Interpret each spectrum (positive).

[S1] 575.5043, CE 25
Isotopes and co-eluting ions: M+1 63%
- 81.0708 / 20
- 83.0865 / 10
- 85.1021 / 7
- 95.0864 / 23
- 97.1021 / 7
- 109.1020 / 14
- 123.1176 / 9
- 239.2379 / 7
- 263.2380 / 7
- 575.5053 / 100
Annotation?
Fragments with one fitting formula: 123.1176 C9H15+, 109.1020 C8H13+, 97.1021 C7H13+, 95.0864 C7H11+, 85.1021 C6H13+, 83.0865 C6H11+, 81.0708 C6H9+. tR 1012 s.

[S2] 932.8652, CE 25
- 81.0710 / 5 <C6H9+>
- 88.1130 / 100
- 102.1286 / 39
- 625.5201 / 6
- 626.5234 / 7
- 628.5436 / 6
- 649.5217 / 10
- 650.5232 / 15
- 675.5349 / 6
- 676.5413 / 8
Identity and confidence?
Composition C59H114NO6+; not identified further. Likely class: Glycerolipids. This scan alone may not settle the call. The spectrum may be mixed. tR 1014 s.

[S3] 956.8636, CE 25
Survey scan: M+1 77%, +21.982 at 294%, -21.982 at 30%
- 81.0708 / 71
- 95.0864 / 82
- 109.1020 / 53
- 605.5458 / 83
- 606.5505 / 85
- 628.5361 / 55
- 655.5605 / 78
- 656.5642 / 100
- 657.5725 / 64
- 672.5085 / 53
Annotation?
Best ion formula, uncertain: C61H112NO6+. The selected precursor is its M+2 isotope peak. tR 1014 s.

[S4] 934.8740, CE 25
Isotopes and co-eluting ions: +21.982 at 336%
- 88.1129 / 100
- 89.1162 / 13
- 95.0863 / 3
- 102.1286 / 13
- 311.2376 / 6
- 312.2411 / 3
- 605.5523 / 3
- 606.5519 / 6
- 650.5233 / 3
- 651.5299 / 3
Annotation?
Best ion formula, uncertain: C59H114NO6+. Likely class: Glycerolipids. The selected precursor is its M+2 isotope peak. tR 1015 s.

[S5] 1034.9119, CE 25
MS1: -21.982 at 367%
- 88.1130 / 4 <C5H14N+>
- 102.1286 / 100 <C6H16N+>
- 122.0818 / 2
- 126.0556 / 3
- 188.0549 / 1
What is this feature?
Best ion formula, uncertain: C65H121NNaO6+. Another ion of the same compound would help confirm this. tR 1016 s.

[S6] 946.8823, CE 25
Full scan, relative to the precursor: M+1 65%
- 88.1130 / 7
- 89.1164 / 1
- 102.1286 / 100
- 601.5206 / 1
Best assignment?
Best ion formula, uncertain: C60H116NO6+. This scan alone may not settle the call. tR 1017 s.

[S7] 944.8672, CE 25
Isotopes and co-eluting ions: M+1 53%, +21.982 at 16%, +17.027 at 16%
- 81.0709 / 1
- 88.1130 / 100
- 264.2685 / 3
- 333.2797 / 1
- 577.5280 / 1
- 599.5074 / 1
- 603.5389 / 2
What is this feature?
Best ion formula, uncertain: C60H114NO6+. Likely class: Glycerolipids. tR 1017 s.

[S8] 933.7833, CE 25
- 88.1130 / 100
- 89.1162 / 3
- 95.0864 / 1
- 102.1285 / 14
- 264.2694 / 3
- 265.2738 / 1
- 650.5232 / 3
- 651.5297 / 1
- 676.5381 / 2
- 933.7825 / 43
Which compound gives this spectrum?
Composition C59H104NaO6+; not identified further. The selected precursor is its M+2 isotope peak. The spectrum may be mixed. tR 1018 s.

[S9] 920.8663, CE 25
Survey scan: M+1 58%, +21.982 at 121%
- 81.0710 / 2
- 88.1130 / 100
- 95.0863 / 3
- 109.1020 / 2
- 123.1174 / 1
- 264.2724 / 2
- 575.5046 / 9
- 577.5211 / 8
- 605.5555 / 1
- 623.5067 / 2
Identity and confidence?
Best ion formula, uncertain: C58H114NO6+. This scan alone may not settle the call. tR 1022 s.

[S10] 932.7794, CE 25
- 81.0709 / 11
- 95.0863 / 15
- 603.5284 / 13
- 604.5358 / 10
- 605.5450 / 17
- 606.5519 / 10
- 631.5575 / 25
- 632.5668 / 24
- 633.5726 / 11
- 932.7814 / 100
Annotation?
Best ion formula, uncertain: C59H104NaO6+. The selected precursor is its M+1 isotope peak. tR 1022 s.

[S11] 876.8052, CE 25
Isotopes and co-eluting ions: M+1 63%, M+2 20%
- 81.0709 / 14 <C6H9+>
- 83.0865 / 14 <C6H11+>
- 95.0865 / 20 <C7H11+>
- 265.2538 / 17 <C18H33O+>
- 577.5217 / 44 <C37H69O4+>
- 578.5248 / 100
- 579.5273 / 52
- 603.5377 / 24 <C39H71O4+>
- 604.5410 / 61
- 605.5435 / 32 <C38H71NO4+•>
What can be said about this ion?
Composition C55H106NO6+; not identified further. Likely class: Glycerolipids. tR 1022 s.

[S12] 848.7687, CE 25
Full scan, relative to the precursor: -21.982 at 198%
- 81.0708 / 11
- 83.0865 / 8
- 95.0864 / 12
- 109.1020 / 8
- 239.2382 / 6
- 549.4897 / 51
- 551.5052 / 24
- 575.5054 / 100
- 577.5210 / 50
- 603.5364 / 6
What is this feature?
Composition C53H102NO6+; not identified further. tR 1025 s.

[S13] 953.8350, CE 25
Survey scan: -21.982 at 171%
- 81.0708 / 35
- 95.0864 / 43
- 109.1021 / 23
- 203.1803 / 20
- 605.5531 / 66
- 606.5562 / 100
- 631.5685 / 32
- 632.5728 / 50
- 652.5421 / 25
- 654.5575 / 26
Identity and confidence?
Fragments with one fitting formula: 109.1021 C8H13+, 95.0864 C7H11+, 81.0708 C6H9+. tR 1025 s.

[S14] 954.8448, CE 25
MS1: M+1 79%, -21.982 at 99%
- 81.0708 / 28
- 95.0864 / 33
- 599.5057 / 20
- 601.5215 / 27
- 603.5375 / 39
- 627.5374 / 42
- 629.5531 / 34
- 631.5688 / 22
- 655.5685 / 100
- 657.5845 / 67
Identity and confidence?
Composition C61H110NO6+; not identified further. Likely class: Glycerolipids. The selected precursor is its M+2 isotope peak. tR 1026 s.

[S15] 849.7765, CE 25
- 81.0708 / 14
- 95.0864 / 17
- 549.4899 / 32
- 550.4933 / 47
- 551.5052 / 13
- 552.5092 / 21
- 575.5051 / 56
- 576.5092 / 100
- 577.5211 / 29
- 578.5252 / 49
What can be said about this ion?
Composition C53H102NO6+; not identified further. The selected precursor is its M+1 isotope peak. tR 1026 s.

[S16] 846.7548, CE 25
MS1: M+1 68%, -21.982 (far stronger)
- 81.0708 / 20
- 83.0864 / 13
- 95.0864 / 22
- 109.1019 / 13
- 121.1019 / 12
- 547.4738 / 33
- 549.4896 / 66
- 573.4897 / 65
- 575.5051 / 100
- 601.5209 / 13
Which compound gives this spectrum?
Composition C53H100NO6+; not identified further. tR 1027 s.

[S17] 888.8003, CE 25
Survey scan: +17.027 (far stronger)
- 81.0708 / 41 <C6H9+>
- 95.0863 / 41 <C7H11+>
- 589.5211 / 100 <C36H70NaO4+>
- 591.5374 / 34
- 601.5219 / 31 <C37H70NaO4+>
- 603.5369 / 45 <C37H72NaO4+>
- 606.6234 / 99 <C40H80NO2+>
- 615.5374 / 26 <C38H72NaO4+>
- 870.8641 / 30
- 888.8043 / 33 <C54H107NNaO6+ precursor>
What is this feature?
Best ion formula, uncertain: C54H107NNaO6+. Another ion of the same compound would help confirm this. tR 1027 s.

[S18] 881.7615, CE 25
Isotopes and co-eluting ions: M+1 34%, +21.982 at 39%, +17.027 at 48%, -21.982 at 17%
- 577.5187 / 6
- 579.5276 / 7
- 580.5313 / 8
- 581.5354 / 6 <C40H69O2+>
- 599.5034 / 8 <C37H68NaO4+>
- 603.5376 / 4
- 606.5468 / 5
- 607.5504 / 5
- 625.5192 / 7 <C39H70NaO4+>
- 881.7597 / 100 <C55H102NaO6+ precursor>
Identity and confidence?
Ion C55H102NaO6+, likely [M+Na]+ of C55H102O6; structure open. Likely class: Glycerolipids. tR 1028 s.

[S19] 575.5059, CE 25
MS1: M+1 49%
- 81.0708 / 18 <C6H9+>
- 83.0865 / 9 <C6H11+>
- 85.1021 / 6 <C6H13+>
- 95.0864 / 21 <C7H11+>
- 97.1021 / 6 <C7H13+>
- 109.1020 / 12 <C8H13+>
- 123.1175 / 9 <C9H15+>
- 239.2376 / 6
- 263.2378 / 8
- 575.5052 / 100 <C37H67O4+ precursor>
What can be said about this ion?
Ion C37H67O4+, likely [M+H-H2O]+ of C37H68O5; structure open. Likely class: Glycerolipids. tR 1028 s.

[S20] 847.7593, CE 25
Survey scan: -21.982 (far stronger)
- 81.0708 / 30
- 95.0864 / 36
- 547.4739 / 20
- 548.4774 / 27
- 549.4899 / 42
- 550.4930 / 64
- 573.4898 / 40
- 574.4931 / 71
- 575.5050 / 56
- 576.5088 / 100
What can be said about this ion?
Composition C53H100NO6+; not identified further. The selected precursor is its M+1 isotope peak. tR 1028 s.

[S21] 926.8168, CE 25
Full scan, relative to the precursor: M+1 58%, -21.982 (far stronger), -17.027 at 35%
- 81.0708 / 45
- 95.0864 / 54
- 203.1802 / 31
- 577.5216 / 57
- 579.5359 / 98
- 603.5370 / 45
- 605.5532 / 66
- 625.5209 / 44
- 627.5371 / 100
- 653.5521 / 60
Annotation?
Best ion formula, uncertain: C59H106NO6+. Likely class: Glycerolipids. The selected precursor is its M+2 isotope peak. tR 1029 s.

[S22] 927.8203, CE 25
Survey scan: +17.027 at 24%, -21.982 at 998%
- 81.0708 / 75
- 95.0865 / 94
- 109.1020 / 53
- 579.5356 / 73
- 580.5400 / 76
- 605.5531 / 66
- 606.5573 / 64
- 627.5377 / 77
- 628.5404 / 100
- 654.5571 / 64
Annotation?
Composition C59H108NO6+; not identified further. Likely class: Glycerolipids. The selected precursor is its M+1 isotope peak. tR 1029 s.

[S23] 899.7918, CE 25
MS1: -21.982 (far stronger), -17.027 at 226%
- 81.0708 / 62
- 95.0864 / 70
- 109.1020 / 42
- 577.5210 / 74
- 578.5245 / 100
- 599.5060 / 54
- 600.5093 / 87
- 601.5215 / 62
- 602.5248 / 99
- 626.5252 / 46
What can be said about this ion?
Composition C57H104NO6+; not identified further. Likely class: Glycerolipids. The selected precursor is its M+1 isotope peak. tR 1030 s.

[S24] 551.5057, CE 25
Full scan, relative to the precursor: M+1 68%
- 81.0708 / 12 <C6H9+>
- 83.0865 / 11 <C6H11+>
- 85.1021 / 13 <C6H13+>
- 95.0864 / 19 <C7H11+>
- 97.1020 / 7 <C7H13+>
- 109.1020 / 12 <C8H13+>
- 123.1175 / 8 <C9H15+>
- 137.1331 / 4 <C10H17+>
- 239.2378 / 14
- 551.5051 / 100 <C35H67O4+ precursor>
Best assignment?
Composition C35H67O4+; not identified further. Likely class: Glycerolipids. tR 1030 s.

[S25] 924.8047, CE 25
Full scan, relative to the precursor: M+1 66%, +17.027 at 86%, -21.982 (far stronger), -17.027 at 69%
- 81.0709 / 51 <C6H9+>
- 83.0864 / 32 <C6H11+>
- 95.0864 / 54 <C7H11+>
- 109.1020 / 33 <C8H13+>
- 121.1020 / 31
- 577.5209 / 100
- 603.5375 / 66 <C39H71O4+>
- 625.5215 / 69
- 651.5370 / 55
- 924.7980 / 46
Which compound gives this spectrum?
Composition C59H106NO6+; not identified further. Likely class: Glycerolipids. tR 1032 s.

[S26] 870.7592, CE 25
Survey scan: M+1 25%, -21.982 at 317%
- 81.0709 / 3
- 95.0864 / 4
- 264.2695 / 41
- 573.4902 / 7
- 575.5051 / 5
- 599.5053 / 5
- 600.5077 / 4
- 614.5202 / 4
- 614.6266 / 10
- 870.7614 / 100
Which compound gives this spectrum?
Composition C55H100NO6+; not identified further. tR 1034 s.

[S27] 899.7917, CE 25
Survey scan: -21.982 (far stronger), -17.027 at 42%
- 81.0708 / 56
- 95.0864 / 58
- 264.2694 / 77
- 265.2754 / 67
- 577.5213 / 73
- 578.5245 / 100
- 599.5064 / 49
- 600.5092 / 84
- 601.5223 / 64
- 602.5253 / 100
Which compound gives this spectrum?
Composition C57H104NO6+; not identified further. The selected precursor is its M+1 isotope peak. tR 1036 s.

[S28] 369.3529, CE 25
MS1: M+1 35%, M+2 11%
- 81.0708 / 9 <C6H9+>
- 95.0864 / 11 <C7H11+>
- 109.1019 / 11 <C8H13+>
- 135.1174 / 16 <C10H15+>
- 147.1174 / 21 <C11H15+>
- 149.1330 / 11 <C11H17+>
- 161.1330 / 25 <C12H17+>
- 175.1488 / 12 <C13H19+>
- 215.1803 / 8 <C16H23+>
- 369.3525 / 100 <C27H45+ precursor>
What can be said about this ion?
[M+H-H2O]+ of C27H46O; a weak lead is Cholesterol, CC(C)CCCC(C)C1CCC2C3CC=C4CC(O)CCC4(C)C3CCC12C or something close to it. Likely class: Steroids and steroid derivatives. tR 1037 s.
Candidates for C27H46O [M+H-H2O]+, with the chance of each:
- Cholesterol, CC(C)CCCC(C)C1CCC2C3CC=C4CC(O)CCC4(C)C3CCC12C, p=0.43
- not listed, p=0.57

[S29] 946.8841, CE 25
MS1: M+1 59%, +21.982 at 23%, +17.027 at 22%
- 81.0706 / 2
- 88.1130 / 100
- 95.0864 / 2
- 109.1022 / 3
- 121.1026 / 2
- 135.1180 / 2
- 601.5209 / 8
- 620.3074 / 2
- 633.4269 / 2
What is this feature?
Best ion formula, uncertain: C60H116NO6+. Likely class: Glycerolipids. This scan alone may not settle the call. tR 1038 s.

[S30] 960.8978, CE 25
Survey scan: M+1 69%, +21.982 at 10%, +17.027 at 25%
- 95.0861 / 10 <C7H11+>
- 102.1286 / 100
- 603.5241 / 10
- 604.5297 / 12
- 632.5608 / 11
- 633.5695 / 9
- 659.5876 / 9
- 660.5919 / 19
- 661.5972 / 18
- 662.6061 / 10
Annotation?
Best ion formula, uncertain: C61H118NO6+. tR 1039 s.

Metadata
MS platform: Thermo Q Exactive Plus Orbitrap
Run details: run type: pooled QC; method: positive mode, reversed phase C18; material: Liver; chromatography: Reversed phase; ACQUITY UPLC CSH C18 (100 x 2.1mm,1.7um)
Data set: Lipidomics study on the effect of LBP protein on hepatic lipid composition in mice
